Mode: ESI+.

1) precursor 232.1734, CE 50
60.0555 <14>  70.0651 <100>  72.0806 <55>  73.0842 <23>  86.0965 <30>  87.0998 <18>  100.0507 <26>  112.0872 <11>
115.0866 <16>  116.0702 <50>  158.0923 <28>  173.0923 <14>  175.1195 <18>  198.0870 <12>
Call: C11H23N2O3+; most likely C11H22N2O3 as [M+H]+. No structure assigned. Class: Carboxylic acids and derivatives. The selected precursor is its M+1 isotope peak. The spectrum may be mixed. RT 14.2 min.

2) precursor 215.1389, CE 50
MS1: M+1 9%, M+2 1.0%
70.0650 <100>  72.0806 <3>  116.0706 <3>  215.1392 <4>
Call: [M+H]+ of C10H18N2O3; probably H-Pro-Val-OH, CC(C)C(NC(=O)C1CCCN1)C(=O)O or a near isomer. Class: Carboxylic acids and derivatives. RT 14.2 min.
Candidates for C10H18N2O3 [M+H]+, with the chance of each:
  H-Pro-Val-OH, CC(C)C(NC(=O)C1CCCN1)C(=O)O, p=0.78
  something else, p=0.22
Peaks:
  70.0650: C4H8N+
  215.1392: C10H19N2O3+ (precursor)

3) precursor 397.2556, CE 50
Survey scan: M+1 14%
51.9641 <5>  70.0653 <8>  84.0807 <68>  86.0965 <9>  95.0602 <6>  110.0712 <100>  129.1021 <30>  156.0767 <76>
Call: [M+H]+ of C18H32N6O4; a weak lead is CC(C)CC(NC(=O)C(N)CCCCN)C(=O)NC(Cc1cnc[nH]1)C(=O)O or something close to it. Class: Polypeptides. RT 14.2 min.
Candidates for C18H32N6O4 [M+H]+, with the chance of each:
  CC(C)CC(NC(=O)C(N)CCCCN)C(=O)NC(Cc1cnc[nH]1)C(=O)O, p=0.07
  CCC(C)C(NC(=O)C(N)CCCCN)C(=O)NC(Cc1cnc[nH]1)C(=O)O, p=0.07
  something else, p=0.86
Peaks:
  70.0653: C4H8N+
  84.0807: C5H10N+
  86.0965: C5H12N+
  95.0602: C5H7N2+
  110.0712: C5H8N3+
  129.1021: C6H13N2O+
  156.0767: C6H10N3O2+

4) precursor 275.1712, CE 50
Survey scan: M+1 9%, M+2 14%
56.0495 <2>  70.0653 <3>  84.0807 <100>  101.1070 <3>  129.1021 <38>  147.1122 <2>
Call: [M+H]+ of C11H22N4O4; a weak lead is Lys-Gln, NCCCCC(N)C(=O)NC(CCC(N)=O)C(=O)O or something close to it. Class: Carboxylic acids and derivatives. RT 14.2 min.
Candidates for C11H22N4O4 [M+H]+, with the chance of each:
  Lys-Gln, NCCCCC(N)C(=O)NC(CCC(N)=O)C(=O)O, p=0.60
  something else, p=0.40
Peaks:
  84.0807: C5H10N+
  129.1021: C6H13N2O+

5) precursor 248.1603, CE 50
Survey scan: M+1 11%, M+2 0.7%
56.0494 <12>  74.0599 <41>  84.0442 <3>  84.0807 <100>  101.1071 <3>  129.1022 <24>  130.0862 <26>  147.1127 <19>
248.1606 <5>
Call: [M+H]+ of C10H21N3O4; probably Thr-Lys, CC(O)C(N)C(=O)NC(CCCCN)C(=O)O or a near isomer. Class: Carboxylic acids and derivatives. RT 14.2 min.
Candidates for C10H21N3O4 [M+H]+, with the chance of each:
  Thr-Lys, CC(O)C(N)C(=O)NC(CCCCN)C(=O)O, p=0.73
  something else, p=0.27
Peaks:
  56.0494: C3H6N+
  74.0599: C3H8NO+
  84.0807: C5H10N+
  129.1022: C6H13N2O+
  130.0862: C6H12NO2+
  147.1127: C6H15N2O2+
  248.1606: C10H22N3O4+ (precursor)

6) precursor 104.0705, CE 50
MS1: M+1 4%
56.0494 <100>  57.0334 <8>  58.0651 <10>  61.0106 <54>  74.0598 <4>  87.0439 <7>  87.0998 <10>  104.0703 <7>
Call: C4H10NO2+; most likely C4H9NO2 as [M+H]+. No structure assigned. RT 14.2 min.
Candidates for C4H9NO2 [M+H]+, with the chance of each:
  (3-aminooxetan-3-yl)methanol, NC1(CO)COC1, p=0.11
  something else, p=0.89
Peaks:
  56.0494: C3H6N+
  57.0334: C3H5O+
  58.0651: C3H8N+
  87.0439: C4H7O2+
  104.0703: C4H10NO2+ (precursor)

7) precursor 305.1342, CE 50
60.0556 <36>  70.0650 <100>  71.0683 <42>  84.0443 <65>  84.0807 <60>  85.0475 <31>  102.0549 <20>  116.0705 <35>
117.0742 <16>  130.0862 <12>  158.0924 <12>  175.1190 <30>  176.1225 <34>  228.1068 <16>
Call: Best ion formula, uncertain: C12H21N2O7+. The spectrum may be mixed. RT 14.2 min.
Peaks:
  70.0650: C4H8N+
  84.0443: C4H6NO+
  84.0807: C5H10N+
  102.0549: C4H8NO2+
  116.0705: C5H10NO2+
  130.0862: C6H12NO2+
  228.1068: C7H18NO7+

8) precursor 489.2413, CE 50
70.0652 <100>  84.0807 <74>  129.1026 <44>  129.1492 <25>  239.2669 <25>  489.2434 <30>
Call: Best ion formula, uncertain: C18H33N8O8+. A better scan would help confirm this. RT 14.2 min.
Peaks:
  70.0652: C4H8N+
  84.0807: C5H10N+
  129.1026: C6H13N2O+
  489.2434: C18H33N8O8+ (precursor)

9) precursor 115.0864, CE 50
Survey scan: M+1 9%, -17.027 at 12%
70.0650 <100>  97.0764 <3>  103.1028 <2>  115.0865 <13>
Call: Ion formula C5H11N2O+; adduct and structure open. Class: Carboxylic acids and derivatives. RT 14.2 min.
Candidates, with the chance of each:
  Ornithine, NCCCC(N)C(=O)O as [M+H-H2O]+, p=0.30
  prolinamide, NC(=O)C1CCCN1 as [M+H]+, p=0.07
  3-aminopiperidin-2-one, NC1CCCNC1=O as [M+H]+, p=0.04
  something else, p=0.59
Peaks:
  70.0650: C4H8N+
  115.0865: C5H11N2O+ (precursor)

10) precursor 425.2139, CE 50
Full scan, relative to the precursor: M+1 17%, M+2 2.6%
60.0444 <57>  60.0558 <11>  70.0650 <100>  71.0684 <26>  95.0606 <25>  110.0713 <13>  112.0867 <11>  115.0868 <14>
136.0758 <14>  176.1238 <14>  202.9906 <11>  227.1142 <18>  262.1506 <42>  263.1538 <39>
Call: [M+H]+ of C18H28N6O6; a weak lead is Ser-Arg-Tyr, NC(N)=NCCCC(NC(=O)C(N)CO)C(=O)NC(Cc1ccc(O)cc1)C(=O)O or something close to it. Class: Polypeptides. RT 14.2 min.
Candidates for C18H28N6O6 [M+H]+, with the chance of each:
  Ser-Arg-Tyr, NC(N)=NCCCC(NC(=O)C(N)CO)C(=O)NC(Cc1ccc(O)cc1)C(=O)O, p=0.41
  something else, p=0.59
Peaks:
  60.0444: C2H6NO+
  70.0650: C4H8N+
  95.0606: C5H7N2+
  110.0713: C5H8N3+
  112.0867: C5H10N3+
  115.0868: C5H11N2O+
  136.0758: C8H10NO+
  227.1142: C9H15N4O3+
  262.1506: C9H20N5O4+

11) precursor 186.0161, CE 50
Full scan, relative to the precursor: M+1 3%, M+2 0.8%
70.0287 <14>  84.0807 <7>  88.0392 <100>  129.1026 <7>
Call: Likely O-phosphoserine, NC(COP(=O)(O)O)C(=O)O (C3H8NO6P, [M+H]+). RT 14.2 min.
Candidates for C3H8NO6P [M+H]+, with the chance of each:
  O-phosphoserine, NC(COP(=O)(O)O)C(=O)O, p=0.84
  something else, p=0.16
Peaks:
  70.0287: C3H4NO+
  88.0392: C3H6NO2+

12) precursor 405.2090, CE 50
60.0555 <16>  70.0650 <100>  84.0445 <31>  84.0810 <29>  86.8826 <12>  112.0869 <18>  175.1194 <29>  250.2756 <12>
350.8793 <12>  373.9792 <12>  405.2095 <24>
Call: [M+H]+ of C15H28N6O7; a weak lead is Arg-Thr-Glu, CC(O)C(NC(=O)C(N)CCCN=C(N)N)C(=O)NC(CCC(=O)O)C(=O)O or something close to it. RT 14.2 min.
Peaks:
  70.0650: C4H8N+
  84.0445: C4H6NO+
  84.0810: C5H10N+
  112.0869: C5H10N3+
  175.1194: C6H15N4O2+
  405.2095: C15H29N6O7+ (precursor)

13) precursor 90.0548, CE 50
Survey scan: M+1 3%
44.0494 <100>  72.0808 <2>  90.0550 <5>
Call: C3H8NO2+; most likely C3H7NO2 as [M+H]+. No structure assigned. RT 14.2 min.
Candidates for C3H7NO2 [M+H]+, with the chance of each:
  Sarcosine, CNCC(=O)O, p=0.37
  something else, p=0.63
Peaks:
  44.0494: C2H6N+
  90.0550: C3H8NO2+ (precursor)

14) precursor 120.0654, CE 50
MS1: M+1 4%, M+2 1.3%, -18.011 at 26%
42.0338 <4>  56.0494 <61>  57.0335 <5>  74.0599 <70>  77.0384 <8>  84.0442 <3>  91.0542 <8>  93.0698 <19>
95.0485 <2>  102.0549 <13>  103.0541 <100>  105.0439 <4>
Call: Ion formula C4H10NO3+; adduct and structure open. Class: Carboxylic acids and derivatives. RT 14.2 min.
Peaks:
  56.0494: C3H6N+
  57.0335: C3H5O+
  74.0599: C3H8NO+
  102.0549: C4H8NO2+

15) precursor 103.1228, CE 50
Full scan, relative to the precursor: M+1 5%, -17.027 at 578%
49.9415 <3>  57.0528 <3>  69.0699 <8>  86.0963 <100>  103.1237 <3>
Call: C5H15N2+; most likely C5H14N2 as [M+H]+. No structure assigned. Class: Organonitrogen compounds. RT 14.2 min.
Candidates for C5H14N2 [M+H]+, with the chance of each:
  Cadaverine, NCCCCCN, p=0.08
  Dimethylaminopropylamine, CN(C)CCCN, p=0.04
  N-Isopropylethylenediamine, CC(C)NCCN, p=0.04
  N'-methyl-N'-propan-2-ylmethanediamine, CC(C)N(C)CN, p=0.03
  something else, p=0.81
Peaks:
  86.0963: C5H12N+
  103.1237: C5H15N2+ (precursor)

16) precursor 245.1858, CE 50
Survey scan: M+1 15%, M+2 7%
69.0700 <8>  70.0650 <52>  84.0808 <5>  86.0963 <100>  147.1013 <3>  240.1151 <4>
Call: [M+H]+ of C12H24N2O3; a weak lead is H-Leu-Ile-OH, CCC(C)C(NC(=O)C(N)CC(C)C)C(=O)O or something close to it. RT 14.2 min.
Peaks:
  69.0700: C5H9+
  70.0650: C4H8N+
  84.0808: C5H10N+
  86.0963: C5H12N+

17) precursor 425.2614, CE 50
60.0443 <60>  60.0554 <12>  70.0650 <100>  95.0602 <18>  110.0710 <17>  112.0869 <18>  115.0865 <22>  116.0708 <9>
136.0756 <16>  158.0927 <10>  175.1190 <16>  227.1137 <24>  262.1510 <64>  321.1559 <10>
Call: [M+H]+ of C18H32N8O4; a weak lead is CCC(C)C(NC(=O)C(N)CCCN=C(N)N)C(=O)NC(Cc1cnc[nH]1)C(=O)O or something close to it. A better scan would help confirm this. The spectrum may be mixed. RT 14.2 min.
Peaks:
  60.0443: C2H6NO+
  70.0650: C4H8N+
  95.0602: C5H7N2+
  110.0710: C5H8N3+
  112.0869: C5H10N3+
  115.0865: C5H11N2O+
  116.0708: C5H10NO2+
  136.0756: C8H10NO+
  158.0927: C6H12N3O2+
  175.1190: C6H15N4O2+
  227.1137: C9H15N4O3+
  262.1510: C9H20N5O4+
  321.1559: C15H21N4O4+

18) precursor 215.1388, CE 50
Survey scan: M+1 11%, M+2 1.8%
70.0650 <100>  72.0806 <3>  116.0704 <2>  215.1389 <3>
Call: [M+H]+ of C10H18N2O3; probably H-Pro-Val-OH, CC(C)C(NC(=O)C1CCCN1)C(=O)O or a near isomer. RT 14.2 min.
Candidates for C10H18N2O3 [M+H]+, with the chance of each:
  H-Pro-Val-OH, CC(C)C(NC(=O)C1CCCN1)C(=O)O, p=0.78
  something else, p=0.22
Peaks:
  70.0650: C4H8N+
  215.1389: C10H19N2O3+ (precursor)

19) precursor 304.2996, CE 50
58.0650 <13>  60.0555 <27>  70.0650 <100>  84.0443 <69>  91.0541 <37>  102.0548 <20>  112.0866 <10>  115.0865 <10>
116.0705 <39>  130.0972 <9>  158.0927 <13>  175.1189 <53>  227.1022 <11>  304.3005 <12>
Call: [M]+ of C21H38N; a weak lead is Benzododecinium, CCCCCCCCCCCC[N+](C)(C)Cc1ccccc1 or something close to it. Some main peaks are unassigned, so the spectrum may be mixed. The spectrum may be mixed. RT 14.3 min.

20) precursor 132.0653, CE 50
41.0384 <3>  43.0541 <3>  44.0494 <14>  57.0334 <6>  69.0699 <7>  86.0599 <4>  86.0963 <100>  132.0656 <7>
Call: Ion formula C5H10NO3+; adduct and structure open. Some main peaks are unassigned, so the spectrum may be mixed. The spectrum may be mixed. RT 14.3 min.

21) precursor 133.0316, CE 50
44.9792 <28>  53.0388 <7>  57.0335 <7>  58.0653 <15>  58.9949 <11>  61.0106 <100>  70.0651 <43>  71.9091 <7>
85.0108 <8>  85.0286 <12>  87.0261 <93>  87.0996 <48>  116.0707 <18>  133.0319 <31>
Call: Mass differences fit CH2O2 to 87.0261. Low-mass fragments fit 85.0286 C4H5O2+, 57.0335 C3H5O+, 53.0388 C4H5+. The spectrum may be mixed. RT 14.3 min.

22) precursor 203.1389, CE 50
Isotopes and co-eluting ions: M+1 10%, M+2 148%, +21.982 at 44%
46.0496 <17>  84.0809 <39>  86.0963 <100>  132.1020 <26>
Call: C9H19N2O3+; most likely C9H18N2O3 as [M+H]+. No structure assigned. Class: Carboxylic acids and derivatives. RT 14.3 min.
Candidates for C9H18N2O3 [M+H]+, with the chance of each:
  Ala-Ile, CCC(C)C(NC(=O)C(C)N)C(=O)O, p=0.30
  Ala-Leu, CC(C)CC(NC(=O)C(C)N)C(=O)O, p=0.07
  H-Beta-Ala-Leu-OH, CC(C)CC(NC(=O)CCN)C(=O)O, p=0.04
  something else, p=0.59
Peaks:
  84.0809: C5H10N+
  86.0963: C5H12N+
  132.1020: C6H14NO2+

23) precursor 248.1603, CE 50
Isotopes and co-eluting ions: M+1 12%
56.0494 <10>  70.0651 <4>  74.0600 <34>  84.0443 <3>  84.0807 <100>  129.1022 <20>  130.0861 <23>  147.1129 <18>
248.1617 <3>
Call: [M+H]+ of C10H21N3O4; probably Thr-Lys, CC(O)C(N)C(=O)NC(CCCCN)C(=O)O or a near isomer. Class: Carboxylic acids and derivatives. RT 14.3 min.
Candidates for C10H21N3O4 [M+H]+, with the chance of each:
  Thr-Lys, CC(O)C(N)C(=O)NC(CCCCN)C(=O)O, p=0.73
  something else, p=0.27
Peaks:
  56.0494: C3H6N+
  74.0600: C3H8NO+
  84.0807: C5H10N+
  129.1022: C6H13N2O+
  130.0861: C6H12NO2+
  147.1129: C6H15N2O2+
  248.1617: C10H22N3O4+ (precursor)

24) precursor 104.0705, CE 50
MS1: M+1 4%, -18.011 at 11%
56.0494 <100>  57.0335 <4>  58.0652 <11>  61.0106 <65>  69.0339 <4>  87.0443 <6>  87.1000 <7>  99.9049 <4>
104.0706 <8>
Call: C4H10NO2+; most likely C4H9NO2 as [M+H]+. No structure assigned. RT 14.3 min.
Candidates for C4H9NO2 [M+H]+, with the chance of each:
  (3-aminooxetan-3-yl)methanol, NC1(CO)COC1, p=0.11
  something else, p=0.89
Peaks:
  56.0494: C3H6N+
  58.0652: C3H8N+
  87.0443: C4H7O2+
  104.0706: C4H10NO2+ (precursor)

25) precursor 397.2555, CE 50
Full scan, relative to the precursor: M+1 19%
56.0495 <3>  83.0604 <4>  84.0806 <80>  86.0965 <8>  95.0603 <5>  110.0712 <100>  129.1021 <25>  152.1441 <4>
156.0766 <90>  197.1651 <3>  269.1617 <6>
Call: [M+H]+ of C18H32N6O4; a weak lead is CC(C)CC(NC(=O)C(Cc1cnc[nH]1)NC(=O)C(N)CCCCN)C(=O)O or something close to it. Class: Polypeptides. RT 14.3 min.
Peaks:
  83.0604: C4H7N2+
  84.0806: C5H10N+
  86.0965: C5H12N+
  95.0603: C5H7N2+
  110.0712: C5H8N3+
  129.1021: C6H13N2O+
  156.0766: C6H10N3O2+

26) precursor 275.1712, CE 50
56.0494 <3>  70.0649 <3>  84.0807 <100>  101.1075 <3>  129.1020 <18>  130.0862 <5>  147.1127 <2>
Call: [M+H]+ of C11H22N4O4; a weak lead is Lys-Gln, NCCCCC(N)C(=O)NC(CCC(N)=O)C(=O)O or something close to it. Class: Carboxylic acids and derivatives. The spectrum may be mixed. RT 14.3 min.
Candidates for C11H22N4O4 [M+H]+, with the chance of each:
  Lys-Gln, NCCCCC(N)C(=O)NC(CCC(N)=O)C(=O)O, p=0.61
  something else, p=0.39
Peaks:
  84.0807: C5H10N+
  129.1020: C6H13N2O+
  130.0862: C6H12NO2+

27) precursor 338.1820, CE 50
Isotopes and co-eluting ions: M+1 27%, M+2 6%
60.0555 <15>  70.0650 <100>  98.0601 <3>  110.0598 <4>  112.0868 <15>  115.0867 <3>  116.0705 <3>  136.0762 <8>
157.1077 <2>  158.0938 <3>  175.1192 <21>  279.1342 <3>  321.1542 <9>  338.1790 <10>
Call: [M+H]+ of C15H23N5O4; a weak lead is Arginyltyrosine, N=C(N)NCCCC(N)C(=O)NC(Cc1ccc(O)cc1)C(=O)O or something close to it. Class: Carboxylic acids and derivatives. RT 14.3 min.
Candidates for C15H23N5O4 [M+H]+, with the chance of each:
  Arginyltyrosine, N=C(N)NCCCC(N)C(=O)NC(Cc1ccc(O)cc1)C(=O)O, p=0.13
  Kyotorphin, N=C(N)NCCCC(NC(=O)C(N)Cc1ccc(O)cc1)C(=O)O, p=0.10
  something else, p=0.77
Peaks:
  70.0650: C4H8N+
  112.0868: C5H10N3+
  136.0762: C8H10NO+
  175.1192: C6H15N4O2+
  338.1790: C15H24N5O4+ (precursor)

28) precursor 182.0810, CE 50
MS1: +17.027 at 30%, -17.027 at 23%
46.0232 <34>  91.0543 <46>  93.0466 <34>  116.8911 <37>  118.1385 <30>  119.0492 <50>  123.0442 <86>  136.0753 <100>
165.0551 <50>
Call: [M+H]+ of C9H11NO3; a weak lead is Tyrosine, NC(Cc1ccc(O)cc1)C(=O)O or something close to it. RT 14.3 min.
Candidates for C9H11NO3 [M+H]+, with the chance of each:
  Tyrosine, NC(Cc1ccc(O)cc1)C(=O)O, p=0.43
  something else, p=0.57
Peaks:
  91.0543: C7H7+
  119.0492: C8H7O+
  123.0442: C7H7O2+
  136.0753: C8H10NO+
  165.0551: C9H9O3+

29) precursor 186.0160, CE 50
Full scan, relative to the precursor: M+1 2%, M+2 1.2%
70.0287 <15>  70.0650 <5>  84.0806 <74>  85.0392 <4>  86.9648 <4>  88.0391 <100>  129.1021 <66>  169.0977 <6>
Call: Likely O-phosphoserine, NC(COP(=O)(O)O)C(=O)O (C3H8NO6P, [M+H]+). Some main peaks are unassigned, so the spectrum may be mixed. RT 14.3 min.

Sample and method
Acquired on: Thermo Orbitrap Exploris 240
Run type: pooled QC
Run details: material: Bacterial cells
Study: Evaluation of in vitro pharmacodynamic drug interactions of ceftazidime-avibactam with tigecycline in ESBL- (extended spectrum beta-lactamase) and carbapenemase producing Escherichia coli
